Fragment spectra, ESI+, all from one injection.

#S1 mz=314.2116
• 314.212, 100% "C20H28NO2+ (precursor)"
• 297.133, 4%
• 282.134, 4%
• 279.158, 3%
• 279.123, 4%
• 265.107, 3%
• 251.128, 3%
• 250.108, 2%
• 237.112, 2%
• 233.117, 2%
• 219.102, 2%
• 218.081, 7%
• 215.167, 47% "C15H21N+•"
• 214.159, 4% "C15H20N+"
• 200.143, 16% "C14H18N+"
• 190.086, 16% "C11H12NO2+"
• 187.135, 2%
• 146.096, 2% "C10H12N+"
Call: C20H28NO2+; most likely C20H27NO2 as [M+H]+. No structure assigned. Confidence 0.83. Eluted at 390 s.

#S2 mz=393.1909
• 393.192, 100% "C21H29O7+ (precursor)"
• 375.182, 47%
• 375.140, 23%
• 361.124, 26%
• 357.170, 30% "C21H25O5+ loss of 2 H2O"
• 347.184, 22%
• 329.175, 35% "C20H25O4+ loss of CH2O2 + H2O"
• 315.159, 33% "C19H23O4+ loss of C2H6O3"
• 315.122, 21% "C18H19O5+ loss of C3H10O2"
• 311.164, 22% "C20H23O3+ loss of CH6O4"
• 297.148, 29% "C19H21O3+ loss of C2H8O4"
• 283.169, 23% "C19H23O2+"
• 269.153, 28% "C18H21O2+"
• 255.139, 25% "C17H19O2+"
• 241.122, 23% "C16H17O2+"
• 227.107, 23% "C15H15O2+"
• 157.102, 21% "C12H13+"
• 109.065, 23% "C7H9O+"
Call: C21H29O7+; most likely C21H28O7 as [M+H]+. No structure assigned. Confidence 0.87. Eluted at 425 s.

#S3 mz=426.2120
• 409.192, 53%
• 391.177, 100%
• 391.136, 26%
• 377.160, 30% "C20H25O7+ loss of CH7NO"
• 373.165, 55% "C21H25O6+ loss of 2 H2O + NH3"
• 363.181, 37% "C20H27O6+ loss of CH5NO2"
• 363.143, 23% "C19H23O7+ loss of C2H9NO"
• 359.150, 25% "C20H23O6+ loss of CH9NO2"
• 349.165, 25% "C19H25O6+ loss of C2H7NO2"
• 345.170, 43% "C20H25O5+ loss of CH7NO3"
• 331.155, 43% "C19H23O5+ loss of C2H9NO3"
• 327.159, 26% "C20H23O4+ loss of CH9NO4"
• 317.139, 26% "C18H21O5+"
• 313.143, 33% "C19H21O4+"
• 299.164, 22% "C19H23O3+"
• 299.128, 21% "C18H19O4+"
• 285.148, 25% "C18H21O3+"
• 243.139, 20% "C16H19O2+"
Call: C21H32NO8+; most likely C21H28O8 as [M+NH4]+. No structure assigned. Confidence 0.96. Eluted at 394 s.

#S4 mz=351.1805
• 351.181, 100% "C19H27O6+ (precursor)"
• 333.170, 76% "C19H25O5+ loss of H2O"
• 333.132, 45%
• 319.118, 29%
• 315.159, 45% "C19H23O4+ loss of 2 H2O"
• 305.175, 37% "C18H25O4+ loss of CH2O2"
• 305.138, 43% "C17H21O5+ loss of C2H6O"
• 287.164, 62% "C18H23O3+ loss of CH2O2 + H2O"
• 287.128, 28% "C17H19O4+ loss of C2H8O2"
• 273.149, 36% "C17H21O3+ loss of C2H6O3"
• 273.112, 31% "C16H17O4+ loss of C3H10O2"
• 269.153, 33% "C18H21O2+ loss of CH6O4"
• 259.134, 29% "C16H19O3+ loss of C3H8O3"
• 245.117, 33% "C15H17O3+"
• 227.107, 28%
• 189.091, 27% "C12H13O2+"
• 185.097, 29% "C13H13O+"
• 157.102, 33% "C12H13+"
Call: C19H27O6+; most likely C19H26O6 as [M+H]+. No structure assigned. Confidence 0.89. Eluted at 389 s.

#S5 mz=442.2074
• 425.180, 58% "C21H29O9+ loss of NH3"
• 407.168, 100%
• 401.156, 34%
• 393.154, 51% "C20H25O8+ loss of CH7NO"
• 389.204, 41% "C18H31NO8+•"
• 389.155, 58%
• 379.175, 58% "C20H27O7+ loss of CH5NO2"
• 375.144, 58% "C20H23O7+ loss of CH9NO2"
• 361.164, 57% "C20H25O6+ loss of CH7NO3"
• 347.149, 62% "C19H23O6+ loss of C2H9NO3"
• 343.154, 31% "C20H23O5+ loss of CH9NO4"
• 333.134, 33% "C18H21O6+"
• 329.138, 49% "C19H21O5+"
• 315.159, 32% "C19H23O4+"
• 315.122, 36% "C18H19O5+"
• 287.128, 33%
• 241.123, 33% "C16H17O2+"
• 135.081, 31% "C9H11O+"
Call: Composition C21H32NO9+; not identified further. Confidence 1.00. Eluted at 408 s.

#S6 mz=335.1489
• 335.148, 100% "C18H23O6+ (precursor)"
• 317.175, 32%
• 317.138, 27% "C18H21O5+ loss of H2O"
• 299.164, 14%
• 299.128, 13% "C18H19O4+ loss of 2 H2O"
• 289.180, 13%
• 289.143, 24% "C17H21O4+ loss of CH2O2"
• 275.128, 15% "C16H19O4+ loss of C2H4O2"
• 271.169, 18%
• 271.133, 21% "C17H19O3+ loss of CH2O2 + H2O"
• 257.154, 12% "C17H21O2+ loss of CH2O4"
• 257.118, 14% "C16H17O3+ loss of C2H6O3"
• 243.137, 20% "C16H19O2+ loss of C2H4O4"
• 229.123, 19% "C15H17O2+"
• 215.107, 13% "C14H15O2+"
• 201.127, 12% "C14H17O+"
• 171.117, 13% "C13H15+"
• 119.086, 12% "C9H11+"
Call: C18H23O6+; most likely C18H22O6 as [M+H]+. No structure assigned. Confidence 0.73. Eluted at 393 s.

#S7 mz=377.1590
• 377.158, 100% "C20H25O7+ (precursor)"
• 359.186, 14%
• 359.148, 18%
• 345.133, 9% "C19H21O6+ loss of CH4O"
• 341.175, 10%
• 331.191, 8%
• 331.154, 10% "C19H23O5+ loss of CH2O2"
• 317.138, 7% "C18H21O5+ loss of C2H4O2"
• 313.180, 8%
• 313.144, 10% "C19H21O4+ loss of CH2O2 + H2O"
• 299.128, 10% "C18H19O4+ loss of C2H6O3"
• 285.149, 8% "C18H21O3+ loss of C2H4O4"
• 271.133, 9% "C17H19O3+"
• 267.138, 7% "C18H19O2+"
• 253.123, 8% "C17H17O2+"
• 229.123, 7% "C15H17O2+"
• 197.132, 7% "C15H17+"
• 171.117, 7% "C13H15+"
Call: C20H25O7+; most likely C20H24O7 as [M+H]+. No structure assigned. Confidence 0.88. Eluted at 406 s.

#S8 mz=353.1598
• 353.159, 100% "C18H25O7+ (precursor)"
• 335.186, 28%
• 335.146, 83%
• 317.175, 23%
• 317.135, 56%
• 307.154, 34% "C17H23O5+ loss of CH2O2"
• 293.138, 25% "C16H21O5+ loss of C2H4O2"
• 289.143, 33% "C17H21O4+ loss of CH2O2 + H2O"
• 275.126, 54%
• 257.117, 25% "C16H17O3+ loss of C2H8O4"
• 247.133, 30% "C15H19O3+"
• 235.090, 59%
• 229.123, 31% "C15H17O2+"
• 215.107, 31% "C14H15O2+"
• 187.112, 32% "C13H15O+"
• 173.096, 22% "C12H13O+"
• 159.117, 26% "C12H15+"
• 145.101, 23% "C11H13+"
Call: C18H25O7+; most likely C18H24O7 as [M+H]+. No structure assigned. Confidence 0.85. Eluted at 398 s.

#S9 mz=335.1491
• 335.148, 100% "C18H23O6+ (precursor)"
• 317.175, 26%
• 317.139, 33% "C18H21O5+ loss of H2O"
• 299.165, 14%
• 289.180, 12%
• 289.143, 26% "C17H21O4+ loss of CH2O2"
• 275.129, 13% "C16H19O4+ loss of C2H4O2"
• 271.169, 17%
• 271.133, 23% "C17H19O3+ loss of CH2O2 + H2O"
• 257.117, 12% "C16H17O3+ loss of C2H6O3"
• 243.138, 17% "C16H19O2+ loss of C2H4O4"
• 229.123, 18% "C15H17O2+"
• 215.107, 13% "C14H15O2+"
• 187.112, 12% "C13H15O+"
• 185.133, 11% "C14H17+"
• 173.096, 11% "C12H13O+"
• 157.101, 12% "C12H13+"
• 145.101, 11% "C11H13+"
Call: C18H23O6+; most likely C18H22O6 as [M+H]+. No structure assigned. Confidence 0.73. Eluted at 387 s.

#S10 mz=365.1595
• 365.159, 100% "C19H25O7+ (precursor)"
• 347.186, 30%
• 347.148, 30% "C19H23O6+ loss of H2O"
• 329.175, 18%
• 329.138, 17% "C19H21O5+ loss of 2 H2O"
• 319.154, 21% "C18H23O5+ loss of CH2O2"
• 305.139, 14% "C17H21O5+ loss of C2H4O2"
• 301.180, 15%
• 301.143, 25% "C18H21O4+ loss of CH2O2 + H2O"
• 287.128, 23% "C17H19O4+ loss of C2H6O3"
• 283.169, 17%
• 273.149, 14% "C17H21O3+ loss of C2H4O4"
• 259.132, 16% "C16H19O3+"
• 255.138, 18% "C17H19O2+"
• 241.123, 18% "C16H17O2+"
• 227.107, 14% "C15H15O2+"
• 213.127, 14% "C15H17O+"
• 199.112, 14% "C14H15O+"
Call: C19H25O7+; most likely C19H24O7 as [M+H]+. No structure assigned. Confidence 0.88. Eluted at 382 s.

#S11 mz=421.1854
• 421.185, 100% "C22H29O8+ (precursor)"
• 403.214, 9%
• 403.172, 21%
• 389.159, 10% "C21H25O7+ loss of CH4O"
• 385.160, 12%
• 375.179, 11%
• 361.165, 10% "C20H25O6+ loss of C2H4O2"
• 359.184, 9%
• 357.169, 12%
• 343.154, 14% "C20H23O5+ loss of C2H6O3"
• 329.175, 9% "C20H25O4+ loss of C2H4O4"
• 297.149, 10% "C19H21O3+"
• 283.133, 10% "C18H19O3+"
• 157.102, 9% "C12H13+"
• 133.101, 9% "C10H13+"
• 119.086, 9% "C9H11+"
• 109.065, 10% "C7H9O+"
• 107.085, 9% "C8H11+"
Call: C22H29O8+; most likely C22H28O8 as [M+H]+. No structure assigned. Confidence 0.87. Eluted at 424 s.

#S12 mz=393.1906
• 393.191, 100% "C21H29O7+ (precursor)"
• 375.183, 59%
• 375.136, 25%
• 361.126, 25%
• 357.169, 29% "C21H25O5+ loss of 2 H2O"
• 347.186, 26% "C20H27O5+ loss of CH2O2"
• 333.170, 21% "C19H25O5+ loss of C2H4O2"
• 329.175, 31% "C20H25O4+ loss of CH2O2 + H2O"
• 329.138, 21% "C19H21O5+ loss of C2H8O2"
• 315.159, 33% "C19H23O4+ loss of C2H6O3"
• 311.164, 21% "C20H23O3+ loss of CH6O4"
• 301.143, 22% "C18H21O4+ loss of C3H8O3"
• 297.149, 28% "C19H21O3+ loss of C2H8O4"
• 269.153, 26% "C18H21O2+"
• 255.138, 21% "C17H19O2+"
• 241.123, 23% "C16H17O2+"
• 161.096, 21% "C11H13O+"
• 159.117, 21% "C12H15+"
Call: C21H29O7+; most likely C21H28O7 as [M+H]+. No structure assigned. Confidence 0.87. Eluted at 416 s.

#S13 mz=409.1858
• 409.188, 100% "C21H29O8+ (precursor)"
• 391.177, 52%
• 377.163, 29%
• 377.119, 33%
• 374.168, 33%
• 373.164, 44% "C21H25O6+ loss of 2 H2O"
• 359.150, 29%
• 345.170, 39% "C20H25O5+ loss of CH2O2 + H2O"
• 331.154, 38% "C19H23O5+ loss of C2H6O3"
• 313.143, 33% "C19H21O4+ loss of C2H8O4"
• 303.160, 29% "C18H23O4+"
• 299.128, 29% "C18H19O4+"
• 285.149, 36% "C18H21O3+"
• 271.133, 32% "C17H19O3+"
• 253.123, 28%
• 243.138, 36% "C16H19O2+"
• 229.123, 27% "C15H17O2+"
• 173.096, 29% "C12H13O+"
Call: C21H29O8+; most likely C21H28O8 as [M+H]+. No structure assigned. Confidence 0.94. Eluted at 404 s.

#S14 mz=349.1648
• 349.165, 100% "C19H25O6+ (precursor)"
• 331.192, 16%
• 331.154, 53% "C19H23O5+ loss of H2O"
• 313.143, 26% "C19H21O4+ loss of 2 H2O"
• 303.159, 34% "C18H23O4+ loss of CH2O2"
• 289.145, 15% "C17H21O4+ loss of C2H4O2"
• 285.149, 35% "C18H21O3+ loss of CH2O2 + H2O"
• 271.133, 24% "C17H19O3+ loss of C2H6O3"
• 257.153, 24% "C17H21O2+ loss of C2H4O4"
• 243.139, 25% "C16H19O2+"
• 239.144, 15% "C17H19O+"
• 229.123, 17% "C15H17O2+"
• 225.128, 16% "C16H17O+"
• 222.137, 80%
• 215.107, 16% "C14H15O2+"
• 187.112, 14% "C13H15O+"
• 171.117, 14% "C13H15+"
• 157.101, 14% "C12H13+"
Call: C19H25O6+; most likely C19H24O6 as [M+H]+. No structure assigned. Confidence 0.84. Eluted at 383 s.

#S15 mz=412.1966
• 395.169, 54% "C20H27O8+ loss of NH3"
• 377.199, 32%
• 377.161, 100%
• 363.146, 49%
• 359.187, 34%
• 359.150, 40% "C20H23O6+ loss of 2 H2O + NH3"
• 349.166, 46%
• 345.135, 27% "C19H21O6+ loss of CH9NO2"
• 335.150, 29% "C18H23O6+ loss of C2H7NO2"
• 331.155, 41% "C19H23O5+ loss of CH7NO3"
• 317.140, 46% "C18H21O5+ loss of C2H9NO3"
• 313.145, 27%
• 303.161, 25%
• 303.124, 25%
• 299.129, 31%
• 289.145, 27% "C17H21O4+"
• 271.134, 31% "C17H19O3+"
• 258.186, 37% "C17H24NO+"
Call: Composition C20H30NO8+; not identified further. Confidence 1.00. Eluted at 405 s.

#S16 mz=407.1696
• 407.168, 100% "C21H27O8+ (precursor)"
• 389.205, 9%
• 389.154, 15%
• 375.143, 10%
• 371.186, 9%
• 371.146, 8%
• 361.164, 7% "C20H25O6+ loss of CH2O2"
• 347.149, 7% "C19H23O6+ loss of C2H4O2"
• 343.189, 9%
• 343.159, 8%
• 329.176, 7% "C20H25O4+ loss of CH2O4"
• 329.138, 10% "C19H21O5+ loss of C2H6O3"
• 301.143, 8% "C18H21O4+"
• 297.148, 7% "C19H21O3+"
• 283.133, 10% "C18H19O3+"
• 255.138, 7% "C17H19O2+"
• 241.123, 7% "C16H17O2+"
• 107.086, 7% "C8H11+"
Call: C21H27O8+; most likely C21H26O8 as [M+H]+. No structure assigned. Confidence 0.85. Eluted at 411 s.

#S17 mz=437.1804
• 437.183, 100% "C22H29O9+ (precursor)"
• 419.164, 12%
• 405.154, 11% "C21H25O8+ loss of CH4O"
• 401.157, 9%
• 359.149, 9% "C20H23O6+ loss of C2H6O3"
• 355.190, 9%
• 313.144, 11% "C19H21O4+"
• 255.138, 9% "C17H19O2+"
• 199.111, 10% "C14H15O+"
• 173.096, 9% "C12H13O+"
• 171.117, 10% "C13H15+"
• 151.076, 9% "C9H11O2+"
• 145.101, 9% "C11H13+"
• 133.101, 9% "C10H13+"
• 123.080, 9%
• 121.101, 10% "C9H13+"
• 107.086, 10% "C8H11+"
• 105.070, 9% "C8H9+"
Call: Ion formula probably C22H29O9+. Confidence 0.81. Eluted at 421 s.

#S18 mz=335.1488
• 335.148, 100% "C18H23O6+ (precursor)"
• 317.175, 20%
• 317.139, 27% "C18H21O5+ loss of H2O"
• 299.164, 14%
• 299.128, 12% "C18H19O4+ loss of 2 H2O"
• 289.180, 12%
• 289.143, 19% "C17H21O4+ loss of CH2O2"
• 275.128, 13% "C16H19O4+ loss of C2H4O2"
• 271.169, 16%
• 271.133, 17% "C17H19O3+ loss of CH2O2 + H2O"
• 257.117, 12% "C16H17O3+ loss of C2H6O3"
• 243.138, 14% "C16H19O2+ loss of C2H4O4"
• 229.123, 20% "C15H17O2+"
• 215.107, 12% "C14H15O2+"
• 185.132, 11% "C14H17+"
• 173.096, 11% "C12H13O+"
• 171.117, 13% "C13H15+"
• 159.117, 10% "C12H15+"
Call: C18H23O6+; most likely C18H22O6 as [M+H]+. No structure assigned. Confidence 0.74. Eluted at 401 s.

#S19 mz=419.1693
• 419.169, 100% "C22H27O8+ (precursor)"
• 401.206, 7%
• 401.153, 11%
• 387.146, 6%
• 383.188, 5%
• 375.179, 5%
• 373.163, 6%
• 355.192, 6%
• 355.155, 5% "C21H23O5+ loss of CH2O2 + H2O"
• 341.175, 5% "C21H25O4+ loss of CH2O4"
• 313.144, 5% "C19H21O4+"
• 295.133, 5% "C19H19O3+"
• 211.112, 4% "C15H15O+"
• 173.096, 5% "C12H13O+"
• 109.065, 5% "C7H9O+"
• 107.085, 4% "C8H11+"
• 93.070, 5% "C7H9+"
• 81.070, 4% "C6H9+"
Call: Ion formula probably C22H27O8+. This scan alone may not settle the call. Confidence 0.77. Eluted at 397 s.

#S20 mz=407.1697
• 407.169, 100% "C21H27O8+ (precursor)"
• 389.200, 11%
• 389.156, 20%
• 375.145, 12% "C20H23O7+ loss of CH4O"
• 371.187, 8%
• 371.146, 8%
• 361.164, 8% "C20H25O6+ loss of CH2O2"
• 343.154, 12% "C20H23O5+ loss of CH2O2 + H2O"
• 329.138, 10% "C19H21O5+ loss of C2H6O3"
• 325.143, 8% "C20H21O4+ loss of CH6O4"
• 301.144, 9% "C18H21O4+"
• 297.148, 10% "C19H21O3+"
• 283.133, 9% "C18H19O3+"
• 269.118, 8% "C17H17O3+"
• 157.101, 9% "C12H13+"
• 135.081, 8% "C9H11O+"
• 133.101, 8% "C10H13+"
• 119.085, 9% "C9H11+"
Call: Ion formula probably C21H27O8+. Confidence 0.68. Eluted at 399 s.

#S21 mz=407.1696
• 407.168, 100% "C21H27O8+ (precursor)"
• 389.204, 13%
• 389.155, 20%
• 375.146, 12%
• 371.189, 8%
• 371.146, 10%
• 361.164, 9% "C20H25O6+ loss of CH2O2"
• 343.191, 9%
• 343.154, 14% "C20H23O5+ loss of CH2O2 + H2O"
• 329.139, 15% "C19H21O5+ loss of C2H6O3"
• 325.176, 11%
• 325.143, 10% "C20H21O4+ loss of CH6O4"
• 301.144, 9% "C18H21O4+"
• 287.128, 9% "C17H19O4+"
• 283.133, 12% "C18H19O3+"
• 269.119, 9%
• 255.139, 9%
• 109.065, 8% "C7H9O+"
Call: C21H27O8+; most likely C21H26O8 as [M+H]+. No structure assigned. Confidence 0.74. Eluted at 390 s.

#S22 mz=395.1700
• 395.168, 100% "C20H27O8+ (precursor)"
• 377.157, 31%
• 363.144, 14% "C19H23O7+ loss of CH4O"
• 359.146, 16%
• 349.166, 15% "C19H25O6+ loss of CH2O2"
• 335.149, 13% "C18H23O6+ loss of C2H4O2"
• 331.153, 20% "C19H23O5+ loss of CH2O2 + H2O"
• 317.139, 18% "C18H21O5+ loss of C2H6O3"
• 313.143, 17% "C19H21O4+ loss of CH6O4"
• 303.160, 13% "C18H23O4+ loss of C2H4O4"
• 299.127, 19% "C18H19O4+ loss of C2H8O4"
• 285.149, 14% "C18H21O3+"
• 271.133, 21% "C17H19O3+"
• 253.123, 14% "C17H17O2+"
• 243.138, 14% "C16H19O2+"
• 229.123, 17% "C15H17O2+"
• 201.091, 14% "C13H13O2+"
• 171.117, 16% "C13H15+"
Call: C20H27O8+; most likely C20H26O8 as [M+H]+. No structure assigned. Confidence 0.88. Eluted at 393 s.

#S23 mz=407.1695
• 407.168, 100% "C21H27O8+ (precursor)"
• 389.202, 13%
• 389.154, 18%
• 375.144, 12% "C20H23O7+ loss of CH4O"
• 371.190, 10%
• 361.160, 8%
• 347.149, 10% "C19H23O6+ loss of C2H4O2"
• 343.191, 13%
• 343.154, 9% "C20H23O5+ loss of CH2O2 + H2O"
• 329.138, 10% "C19H21O5+ loss of C2H6O3"
• 315.159, 8% "C19H23O4+ loss of C2H4O4"
• 301.144, 8% "C18H21O4+"
• 283.133, 11% "C18H19O3+"
• 269.118, 9% "C17H17O3+"
• 255.138, 10% "C17H19O2+"
• 241.122, 9% "C16H17O2+"
• 227.108, 9% "C15H15O2+"
• 107.086, 8% "C8H11+"
Call: Ion formula probably C21H27O8+. Confidence 0.58. Eluted at 424 s.

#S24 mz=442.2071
• 425.178, 44%
• 424.182, 78%
• 407.166, 100%
• 401.154, 35%
• 393.155, 66% "C20H25O8+ loss of CH7NO"
• 389.204, 36% "C18H31NO8+•"
• 389.154, 52%
• 379.176, 56% "C20H27O7+ loss of CH5NO2"
• 375.144, 60% "C20H23O7+ loss of CH9NO2"
• 361.164, 56% "C20H25O6+ loss of CH7NO3"
• 357.133, 35% "C20H21O6+ loss of CH11NO3"
• 347.148, 46% "C19H23O6+ loss of C2H9NO3"
• 343.154, 35% "C20H23O5+ loss of CH9NO4"
• 329.138, 46% "C19H21O5+"
• 315.122, 34% "C18H19O5+"
• 301.143, 40% "C18H21O4+"
• 287.127, 43%
• 269.117, 31%
Call: Composition C21H32NO9+; not identified further. Confidence 1.00. Eluted at 400 s.

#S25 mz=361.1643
• 361.163, 100% "C20H25O6+ (precursor)"
• 343.191, 8%
• 343.154, 22% "C20H23O5+ loss of H2O"
• 325.143, 6% "C20H21O4+ loss of 2 H2O"
• 315.159, 17% "C19H23O4+ loss of CH2O2"
• 301.144, 6% "C18H21O4+ loss of C2H4O2"
• 297.148, 13% "C19H21O3+ loss of CH2O2 + H2O"
• 283.133, 7% "C18H19O3+ loss of C2H6O3"
• 269.154, 10% "C18H21O2+ loss of C2H4O4"
• 255.139, 10%
• 251.145, 6%
• 241.124, 6%
• 237.128, 6% "C17H17O+"
• 227.143, 5% "C16H19O+"
• 209.134, 6% "C16H17+"
• 195.117, 6% "C15H15+"
• 185.097, 5% "C13H13O+"
• 173.096, 6% "C12H13O+"
Call: C20H25O6+; most likely C20H24O6 as [M+H]+. No structure assigned. Confidence 0.85. Eluted at 401 s.

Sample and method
Source given for the study: environmental samples
Instrument: Q Exactive
Material: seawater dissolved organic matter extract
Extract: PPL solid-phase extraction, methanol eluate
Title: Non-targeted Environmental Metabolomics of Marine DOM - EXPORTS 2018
